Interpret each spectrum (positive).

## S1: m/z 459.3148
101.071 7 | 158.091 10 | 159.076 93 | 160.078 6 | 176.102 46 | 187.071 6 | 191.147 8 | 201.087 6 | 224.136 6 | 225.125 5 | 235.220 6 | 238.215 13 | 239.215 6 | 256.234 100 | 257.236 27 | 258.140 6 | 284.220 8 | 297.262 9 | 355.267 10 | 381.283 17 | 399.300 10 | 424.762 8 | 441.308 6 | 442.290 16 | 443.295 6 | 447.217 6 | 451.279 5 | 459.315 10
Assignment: C22H43N4O6+; most likely C22H42N4O6 as [M+H]+. No structure assigned. Retention time: 4.6 min.
Peak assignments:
- 101.071: C4H9N2O+
- 158.091: C6H12N3O2+
- 159.076: C6H11N2O3+
- 176.102: C6H14N3O3+
- 187.071: C7H11N2O4+
- 201.087: C8H13N2O4+
- 225.125: C11H17N2O3+
- 238.215: C15H28NO+
- 284.220: C16H30NO3+ (loss of C6H13N3O3)
- 297.262: C16H33N4O+ (loss of C6H10O5)
- 355.267: C18H35N4O3+ (loss of C4H8O3)
- 399.300: C20H39N4O4+ (loss of C2H4O2)
- 441.308: C22H41N4O5+ (loss of H2O)
- 442.290: C22H40N3O6+ (loss of NH3)
- 459.315: C22H43N4O6+ (precursor)

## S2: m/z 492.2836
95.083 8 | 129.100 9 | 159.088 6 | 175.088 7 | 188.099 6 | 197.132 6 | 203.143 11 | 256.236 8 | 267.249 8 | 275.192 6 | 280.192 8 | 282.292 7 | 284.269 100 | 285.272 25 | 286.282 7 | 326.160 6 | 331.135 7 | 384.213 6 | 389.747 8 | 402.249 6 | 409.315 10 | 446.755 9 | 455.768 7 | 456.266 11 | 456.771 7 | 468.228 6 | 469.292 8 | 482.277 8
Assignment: Losses from the precursor: 2 H2O to 456.266. No formula scored well. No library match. Retention time: 5.2 min.

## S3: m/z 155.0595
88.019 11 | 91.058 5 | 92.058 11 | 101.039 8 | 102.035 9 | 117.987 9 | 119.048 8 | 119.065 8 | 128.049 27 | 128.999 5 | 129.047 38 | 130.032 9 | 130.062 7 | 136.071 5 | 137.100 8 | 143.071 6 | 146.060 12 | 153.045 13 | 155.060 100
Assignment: The ion is C10H7N2+. This scan alone may not settle the call. Retention time: 4.2 min.

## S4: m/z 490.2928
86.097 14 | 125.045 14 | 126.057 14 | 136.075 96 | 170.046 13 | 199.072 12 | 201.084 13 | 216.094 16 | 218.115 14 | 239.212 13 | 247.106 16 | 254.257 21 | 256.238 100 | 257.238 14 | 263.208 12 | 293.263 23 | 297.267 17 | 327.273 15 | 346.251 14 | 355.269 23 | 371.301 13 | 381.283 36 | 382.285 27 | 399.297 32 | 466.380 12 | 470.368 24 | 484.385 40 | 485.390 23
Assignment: Low-mass fragments fit 86.097 C5H12N+. No formula scored well. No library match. Retention time: 4.4 min.

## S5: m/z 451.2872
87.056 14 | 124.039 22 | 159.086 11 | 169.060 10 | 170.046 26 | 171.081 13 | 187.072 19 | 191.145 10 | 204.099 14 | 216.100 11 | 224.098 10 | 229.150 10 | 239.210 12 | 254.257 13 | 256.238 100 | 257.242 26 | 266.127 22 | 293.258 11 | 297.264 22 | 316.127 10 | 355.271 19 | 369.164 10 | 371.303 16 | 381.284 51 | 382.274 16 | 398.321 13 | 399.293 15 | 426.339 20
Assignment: Low-mass fragments fit 87.056 C3H7N2O+. No formula scored well. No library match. Retention time: 4.4 min.

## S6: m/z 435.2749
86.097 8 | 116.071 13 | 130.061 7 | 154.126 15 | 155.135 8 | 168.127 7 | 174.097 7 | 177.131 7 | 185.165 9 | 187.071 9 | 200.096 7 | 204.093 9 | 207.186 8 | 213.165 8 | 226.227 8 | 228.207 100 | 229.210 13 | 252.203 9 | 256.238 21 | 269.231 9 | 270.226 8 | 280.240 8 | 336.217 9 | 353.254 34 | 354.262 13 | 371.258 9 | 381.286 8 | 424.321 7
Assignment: Low-mass fragments fit 116.071 C5H10NO2+, 86.097 C5H12N+. No formula scored well. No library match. Retention time: 4.4 min.

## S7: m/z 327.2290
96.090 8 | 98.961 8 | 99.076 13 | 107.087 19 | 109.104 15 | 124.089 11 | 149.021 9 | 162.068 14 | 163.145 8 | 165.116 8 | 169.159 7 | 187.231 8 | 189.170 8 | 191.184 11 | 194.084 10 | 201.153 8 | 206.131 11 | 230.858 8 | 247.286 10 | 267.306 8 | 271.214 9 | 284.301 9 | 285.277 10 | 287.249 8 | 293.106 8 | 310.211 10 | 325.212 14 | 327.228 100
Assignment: Low-mass fragments fit 107.087 C8H11+. No formula scored well. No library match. Retention time: 8.7 min.

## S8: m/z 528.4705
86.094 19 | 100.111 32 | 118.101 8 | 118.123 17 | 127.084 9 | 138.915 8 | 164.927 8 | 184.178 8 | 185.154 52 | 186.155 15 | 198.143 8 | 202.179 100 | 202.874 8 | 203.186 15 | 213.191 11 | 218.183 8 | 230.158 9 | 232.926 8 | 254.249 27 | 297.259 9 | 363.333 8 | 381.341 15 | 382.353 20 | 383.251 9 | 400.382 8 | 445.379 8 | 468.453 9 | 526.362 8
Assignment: Low-mass fragments fit 118.123 C6H16NO+, 100.111 C6H14N+. No formula scored well. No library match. Retention time: 8.4 min.

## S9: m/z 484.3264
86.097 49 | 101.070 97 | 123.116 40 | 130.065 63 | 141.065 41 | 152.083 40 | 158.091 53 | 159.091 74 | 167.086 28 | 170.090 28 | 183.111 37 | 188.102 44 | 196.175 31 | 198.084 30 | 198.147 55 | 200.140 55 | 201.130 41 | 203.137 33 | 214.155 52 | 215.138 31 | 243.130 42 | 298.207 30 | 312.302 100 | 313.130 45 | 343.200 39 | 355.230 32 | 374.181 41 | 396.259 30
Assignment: Low-mass fragments fit 101.070 C4H9N2O+, 86.097 C5H12N+. Often a marker: 86.097 (leucine or isoleucine immonium); isomers are possible. No formula scored well. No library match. Retention time: 5.7 min.

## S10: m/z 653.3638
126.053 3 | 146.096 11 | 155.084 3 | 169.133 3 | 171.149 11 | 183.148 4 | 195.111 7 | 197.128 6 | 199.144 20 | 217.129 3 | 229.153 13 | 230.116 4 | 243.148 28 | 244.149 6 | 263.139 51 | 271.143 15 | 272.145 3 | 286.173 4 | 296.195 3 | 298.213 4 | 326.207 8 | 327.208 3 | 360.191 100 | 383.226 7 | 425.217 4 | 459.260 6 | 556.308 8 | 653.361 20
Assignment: No formula scored well. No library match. Retention time: 3.9 min.

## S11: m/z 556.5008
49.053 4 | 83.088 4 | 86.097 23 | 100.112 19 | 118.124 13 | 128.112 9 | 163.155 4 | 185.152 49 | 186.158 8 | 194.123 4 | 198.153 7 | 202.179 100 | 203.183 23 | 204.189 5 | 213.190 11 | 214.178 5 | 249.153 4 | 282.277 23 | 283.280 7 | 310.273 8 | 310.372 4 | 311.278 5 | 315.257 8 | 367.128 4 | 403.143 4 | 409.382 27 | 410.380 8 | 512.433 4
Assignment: Low-mass fragments fit 118.124 C6H16NO+, 100.112 C6H14N+, 86.097 C5H12N+. Often a marker: 86.097 (leucine or isoleucine immonium); isomers are possible. No formula scored well. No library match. Retention time: 9.0 min.

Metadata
Source given for the study: environmental samples
Mass spectrometer: maXis
Preparation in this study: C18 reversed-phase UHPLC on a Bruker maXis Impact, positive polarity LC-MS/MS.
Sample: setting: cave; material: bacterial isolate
Project: Cave Bacteria Metabolic Profiling
